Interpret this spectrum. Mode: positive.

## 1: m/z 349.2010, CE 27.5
57.0344:19[C3H5O+] 67.0551:100[C5H7+] 81.0341:63[C5H5O+] 93.0704:16[C7H9+] 95.0497:47[C6H7O+] 95.0858:16[C7H11+] 105.0704:16[C8H9+] 107.0859:29[C8H11+] 121.1015:19[C9H13+] 123.0443:16[C7H7O2+] 131.0855:16[C10H11+] 133.1008:17[C10H13+] 145.1011:19[C11H13+] 173.1328:36[C13H17+] 191.1431:49[C13H19O+] 229.1224:23[C15H17O2+] 313.1787:17 349.2009:76[precursor]
Result: Likely formula C20H28O5 ([M+H]+, ion C20H29O5+).

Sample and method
Species named by the depositors: Leonurus japonicus
MS platform: Q Exactive
Study: Reference metabolome of Leonurus japonicus, several tissues, redundant spectra removed
